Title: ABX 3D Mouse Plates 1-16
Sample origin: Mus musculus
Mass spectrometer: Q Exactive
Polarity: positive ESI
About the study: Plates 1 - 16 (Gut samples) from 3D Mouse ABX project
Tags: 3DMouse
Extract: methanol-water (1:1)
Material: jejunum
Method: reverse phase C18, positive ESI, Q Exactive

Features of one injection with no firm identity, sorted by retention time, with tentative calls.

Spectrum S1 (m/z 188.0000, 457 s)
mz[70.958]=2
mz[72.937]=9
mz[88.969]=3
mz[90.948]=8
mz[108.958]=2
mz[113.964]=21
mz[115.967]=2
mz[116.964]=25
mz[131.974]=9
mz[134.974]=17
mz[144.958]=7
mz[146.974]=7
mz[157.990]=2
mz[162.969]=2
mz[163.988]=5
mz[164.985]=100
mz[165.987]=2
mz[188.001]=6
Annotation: Reads as inorganic or metal-containing ion.

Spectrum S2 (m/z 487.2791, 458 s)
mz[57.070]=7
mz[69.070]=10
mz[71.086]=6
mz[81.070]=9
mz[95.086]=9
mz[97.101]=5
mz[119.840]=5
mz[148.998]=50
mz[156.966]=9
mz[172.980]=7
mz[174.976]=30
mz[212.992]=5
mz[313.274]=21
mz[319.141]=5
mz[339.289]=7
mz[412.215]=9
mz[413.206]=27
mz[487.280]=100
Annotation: Ion formula probably C23H45NaO7P+. A better scan would help confirm this.
Possible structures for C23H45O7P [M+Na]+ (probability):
- CCCCCCCCC=CCCCCCCCC(=O)OCC(O)COP(=O)(O)OCC 22%
- CCCCCCCCC=CCCCCCCCC(=O)OCC(O)COP(=O)(OC)OC 3%
- other 75%
Fragment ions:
- 487.280 = C23H45NaO7P+ (precursor)
- 413.206 = C19H35NaO6P+ (loss of C4H10O)
- 339.289 = C21H39O3+
- 313.274 = C19H37O3+
- 174.976 = C3H5NaO5P+
- 156.966 = C3H3NaO4P+
- 148.998 = C2H7NaO4P+
- 97.101 = C7H13+
- 95.086 = C7H11+
- 81.070 = C6H9+
- 71.086 = C5H11+
- 69.070 = C5H9+
- 57.070 = C4H9+

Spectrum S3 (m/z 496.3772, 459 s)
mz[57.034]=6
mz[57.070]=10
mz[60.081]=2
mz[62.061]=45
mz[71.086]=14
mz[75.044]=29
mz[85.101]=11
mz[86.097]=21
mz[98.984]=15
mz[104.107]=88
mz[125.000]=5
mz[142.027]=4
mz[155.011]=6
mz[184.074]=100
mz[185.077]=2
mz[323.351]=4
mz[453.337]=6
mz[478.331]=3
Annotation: A weak lead: LPC O-17:0, C25H54NO6P, [M+H]+.
Fragment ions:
- 184.074 = C5H15NO4P+
- 155.011 = C3H8O5P+
- 142.027 = C2H9NO4P+
- 125.000 = C2H6O4P+
- 104.107 = C5H14NO+
- 98.984 = H4O4P+
- 86.097 = C5H12N+
- 85.101 = C6H13+
- 75.044 = C3H7O2+
- 71.086 = C5H11+
- 62.061 = C2H8NO+
- 57.070 = C4H9+
- 57.034 = C3H5O+

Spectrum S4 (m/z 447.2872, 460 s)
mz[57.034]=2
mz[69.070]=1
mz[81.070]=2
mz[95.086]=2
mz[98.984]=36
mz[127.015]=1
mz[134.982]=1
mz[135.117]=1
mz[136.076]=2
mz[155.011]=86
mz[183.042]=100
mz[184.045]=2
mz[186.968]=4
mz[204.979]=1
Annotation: Ion formula probably C23H44O6P+. This ion alone may not settle the call.
Fragment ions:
- 183.042 = C5H12O5P+
- 155.011 = C3H8O5P+
- 98.984 = H4O4P+

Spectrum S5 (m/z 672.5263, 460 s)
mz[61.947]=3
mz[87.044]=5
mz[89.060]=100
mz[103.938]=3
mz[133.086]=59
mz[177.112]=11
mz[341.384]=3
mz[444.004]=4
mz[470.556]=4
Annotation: Likely formula C34H70O11 ([M+NH4]+, ion C34H74NO11+).
Possible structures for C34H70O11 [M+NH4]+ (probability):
- CCCCCCCCCCCCCCOCCOCCOCCOCCOCCOCCOCCOCCOCCOCCO 28%
- CCCCCCCCCCCCC(C)OCCOCCOCCOCCOCCOCCOCCOCCOCCOCCO (in silico) 5%
- other 67%
Fragment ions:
- 177.112 = C8H17O4+
- 133.086 = C6H13O3+
- 89.060 = C4H9O2+
- 87.044 = C4H7O2+

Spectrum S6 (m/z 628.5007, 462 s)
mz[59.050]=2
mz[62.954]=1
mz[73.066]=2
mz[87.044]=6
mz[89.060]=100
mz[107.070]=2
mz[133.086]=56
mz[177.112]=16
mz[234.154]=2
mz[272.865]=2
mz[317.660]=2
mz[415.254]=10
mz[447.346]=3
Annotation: [M+NH4]+ of C32H66O10; a weak lead is CCCCCCCCCCCCCCOCCOCCOCCOCCOCCOCCOCCOCCOCCO or something close to it. Likely class: Organooxygen compounds.
Possible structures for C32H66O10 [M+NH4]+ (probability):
- CCCCCCCCCCCCCCOCCOCCOCCOCCOCCOCCOCCOCCOCCO 66%
- other 34%
Fragment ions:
- 415.254 = C18H39O10+
- 177.112 = C8H17O4+
- 133.086 = C6H13O3+
- 89.060 = C4H9O2+
- 87.044 = C4H7O2+

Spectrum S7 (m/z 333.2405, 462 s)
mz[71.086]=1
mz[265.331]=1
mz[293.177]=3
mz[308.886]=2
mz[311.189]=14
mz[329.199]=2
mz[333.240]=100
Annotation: Composition C19H34NaO3+; not identified further. This ion alone may not settle the call.

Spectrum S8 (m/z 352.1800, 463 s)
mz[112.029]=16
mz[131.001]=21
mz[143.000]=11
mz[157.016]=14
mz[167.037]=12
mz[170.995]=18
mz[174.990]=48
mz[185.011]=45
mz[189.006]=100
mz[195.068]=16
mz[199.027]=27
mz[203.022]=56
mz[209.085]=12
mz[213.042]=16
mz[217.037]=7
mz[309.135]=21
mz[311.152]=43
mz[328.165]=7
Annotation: Reads as metal adduct ion.
